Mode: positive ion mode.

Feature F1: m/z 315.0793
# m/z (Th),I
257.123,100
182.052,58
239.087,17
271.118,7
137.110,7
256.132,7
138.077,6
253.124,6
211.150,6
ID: Tentative composition C10H16N2NaO8+. This scan alone may not settle the call. Much of the strong signal is not assigned to this ion. RT = 2.8 min

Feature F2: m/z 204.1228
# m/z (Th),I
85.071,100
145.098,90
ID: Tentative composition C9H18NO4+. This scan alone may not settle the call. Much of the strong signal is not assigned to this ion. RT = 2.8 min

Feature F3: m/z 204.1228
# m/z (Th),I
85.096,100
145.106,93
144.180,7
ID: Tentative composition C9H18NO4+. This scan alone may not settle the call. Much of the strong signal is not assigned to this ion. RT = 2.8 min

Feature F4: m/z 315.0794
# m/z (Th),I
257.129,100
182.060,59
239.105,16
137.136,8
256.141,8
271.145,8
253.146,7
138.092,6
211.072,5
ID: Tentative composition C10H16N2NaO8+. This scan alone may not settle the call. Much of the strong signal is not assigned to this ion. RT = 2.8 min

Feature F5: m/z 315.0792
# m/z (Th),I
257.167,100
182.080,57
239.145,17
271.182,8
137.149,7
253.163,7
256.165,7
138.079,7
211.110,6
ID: Composition C10H16N2NaO8+; not identified further. This scan alone may not settle the call. Much of the strong signal is not assigned to this ion. RT = 2.7 min

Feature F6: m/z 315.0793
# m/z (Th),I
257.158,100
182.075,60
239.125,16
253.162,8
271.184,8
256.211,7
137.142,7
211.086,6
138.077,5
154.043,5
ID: Tentative composition C10H16N2NaO8+. This scan alone may not settle the call. Much of the strong signal is not assigned to this ion. RT = 2.7 min

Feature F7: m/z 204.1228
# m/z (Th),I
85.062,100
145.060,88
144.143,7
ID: Tentative composition C9H18NO4+. This scan alone may not settle the call. Much of the strong signal is not assigned to this ion. RT = 2.8 min

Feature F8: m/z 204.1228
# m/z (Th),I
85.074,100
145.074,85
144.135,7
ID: Tentative composition C9H18NO4+. This scan alone may not settle the call. RT = 2.9 min

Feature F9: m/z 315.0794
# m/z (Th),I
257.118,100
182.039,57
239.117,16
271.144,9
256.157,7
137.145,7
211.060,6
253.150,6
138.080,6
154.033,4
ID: Tentative composition C10H16N2NaO8+. This scan alone may not settle the call. Much of the strong signal is not assigned to this ion. RT = 2.7 min

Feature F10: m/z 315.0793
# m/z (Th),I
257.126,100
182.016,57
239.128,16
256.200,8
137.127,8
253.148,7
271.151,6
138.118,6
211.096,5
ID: Tentative composition C10H16N2NaO8+. This scan alone may not settle the call. Much of the strong signal is not assigned to this ion. RT = 2.7 min

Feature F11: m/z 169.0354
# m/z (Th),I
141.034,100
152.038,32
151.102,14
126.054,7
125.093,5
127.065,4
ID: Tentative composition C5H5N4O3+. This scan alone may not settle the call. Much of the strong signal is not assigned to this ion. RT = 2.9 min

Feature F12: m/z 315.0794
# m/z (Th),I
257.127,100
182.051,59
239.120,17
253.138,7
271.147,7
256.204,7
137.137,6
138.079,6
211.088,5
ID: Composition C10H16N2NaO8+; not identified further. This scan alone may not settle the call. Much of the strong signal is not assigned to this ion. RT = 2.8 min

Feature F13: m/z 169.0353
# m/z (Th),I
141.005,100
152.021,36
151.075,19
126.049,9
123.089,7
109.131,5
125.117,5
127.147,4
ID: Likely Uric acid, O=c1[nH]c(=O)c2[nH]c(O)nc2[nH]1 (C5H4N4O3, [M+H]+). This scan alone may not settle the call. Estimated probability 0.75. RT = 2.8 min.
Chance of each structure for C5H4N4O3 [M+H]+: Uric acid, O=c1[nH]c(=O)c2[nH]c(O)nc2[nH]1 (75%); none of these (25%)

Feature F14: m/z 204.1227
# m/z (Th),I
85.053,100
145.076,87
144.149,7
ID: Tentative composition C9H18NO4+. This scan alone may not settle the call. Estimated probability 0.71. RT = 2.7 min

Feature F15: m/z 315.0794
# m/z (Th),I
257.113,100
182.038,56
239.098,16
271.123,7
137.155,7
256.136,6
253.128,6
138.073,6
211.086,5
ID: Tentative composition C10H16N2NaO8+. This scan alone may not settle the call. Much of the strong signal is not assigned to this ion. RT = 2.8 min

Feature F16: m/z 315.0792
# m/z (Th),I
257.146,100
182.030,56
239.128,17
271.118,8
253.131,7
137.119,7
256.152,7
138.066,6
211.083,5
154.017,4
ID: Tentative composition C10H16N2NaO8+. This scan alone may not settle the call. Much of the strong signal is not assigned to this ion. RT = 2.6 min

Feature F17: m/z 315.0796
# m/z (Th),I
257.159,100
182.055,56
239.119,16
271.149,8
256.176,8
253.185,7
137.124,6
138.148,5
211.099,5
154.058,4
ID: Tentative composition C10H16N2NaO8+. This scan alone may not settle the call. Much of the strong signal is not assigned to this ion. RT = 2.9 min

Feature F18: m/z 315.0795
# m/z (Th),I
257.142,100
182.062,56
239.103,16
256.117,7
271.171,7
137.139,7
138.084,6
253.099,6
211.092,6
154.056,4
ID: Tentative composition C10H16N2NaO8+. This scan alone may not settle the call. Much of the strong signal is not assigned to this ion. RT = 2.8 min

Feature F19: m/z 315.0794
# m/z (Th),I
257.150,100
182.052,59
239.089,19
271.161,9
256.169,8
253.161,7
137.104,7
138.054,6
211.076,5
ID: Tentative composition C10H16N2NaO8+. This scan alone may not settle the call. Much of the strong signal is not assigned to this ion. RT = 2.8 min

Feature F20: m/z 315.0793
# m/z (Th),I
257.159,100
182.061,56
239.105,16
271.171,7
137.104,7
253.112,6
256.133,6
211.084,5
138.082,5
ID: Tentative composition C10H16N2NaO8+. This scan alone may not settle the call. Much of the strong signal is not assigned to this ion. RT = 2.7 min

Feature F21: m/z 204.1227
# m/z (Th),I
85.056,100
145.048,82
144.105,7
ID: Tentative composition C9H18NO4+. This scan alone may not settle the call. Much of the strong signal is not assigned to this ion. RT = 2.7 min

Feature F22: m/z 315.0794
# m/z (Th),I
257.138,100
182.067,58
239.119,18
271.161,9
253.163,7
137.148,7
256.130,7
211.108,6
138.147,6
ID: Tentative composition C10H16N2NaO8+. This scan alone may not settle the call. Much of the strong signal is not assigned to this ion. RT = 2.8 min

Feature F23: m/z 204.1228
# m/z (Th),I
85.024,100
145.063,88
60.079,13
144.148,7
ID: Tentative composition C9H18NO4+. Much of the strong signal is not assigned to this ion. RT = 2.8 min

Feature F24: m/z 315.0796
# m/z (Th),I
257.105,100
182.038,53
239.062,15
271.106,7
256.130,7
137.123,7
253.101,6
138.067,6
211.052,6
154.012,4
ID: Tentative composition C10H16N2NaO8+. This scan alone may not settle the call. Much of the strong signal is not assigned to this ion. RT = 2.9 min

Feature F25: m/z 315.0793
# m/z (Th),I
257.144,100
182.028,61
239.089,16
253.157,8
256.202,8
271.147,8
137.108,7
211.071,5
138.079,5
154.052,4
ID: Tentative composition C10H16N2NaO8+. This scan alone may not settle the call. Much of the strong signal is not assigned to this ion. RT = 2.6 min

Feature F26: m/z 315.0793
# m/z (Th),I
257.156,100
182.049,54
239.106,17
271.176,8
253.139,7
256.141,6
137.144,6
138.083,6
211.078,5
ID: Tentative composition C10H16N2NaO8+. This scan alone may not settle the call. Much of the strong signal is not assigned to this ion. RT = 2.6 min

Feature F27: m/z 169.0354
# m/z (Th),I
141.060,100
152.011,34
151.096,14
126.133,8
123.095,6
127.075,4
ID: Tentative composition C5H5N4O3+. This scan alone may not settle the call. Much of the strong signal is not assigned to this ion. RT = 2.9 min

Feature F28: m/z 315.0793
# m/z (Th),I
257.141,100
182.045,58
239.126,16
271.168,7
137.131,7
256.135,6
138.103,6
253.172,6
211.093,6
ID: Tentative composition C10H16N2NaO8+. This scan alone may not settle the call. Much of the strong signal is not assigned to this ion. RT = 2.7 min

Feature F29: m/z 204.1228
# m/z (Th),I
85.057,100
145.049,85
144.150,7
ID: Tentative composition C9H18NO4+. This scan alone may not settle the call. Much of the strong signal is not assigned to this ion. RT = 2.8 min

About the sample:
Organism or sample type: Homo sapiens
MS platform: LTQ Orbitrap Velos (Thermo Scientific)
Study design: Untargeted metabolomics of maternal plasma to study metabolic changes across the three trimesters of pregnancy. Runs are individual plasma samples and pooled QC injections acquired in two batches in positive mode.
Material: maternal plasma
Data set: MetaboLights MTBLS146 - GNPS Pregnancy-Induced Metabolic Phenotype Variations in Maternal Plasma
Keywords: Homo sapiens
MassIVE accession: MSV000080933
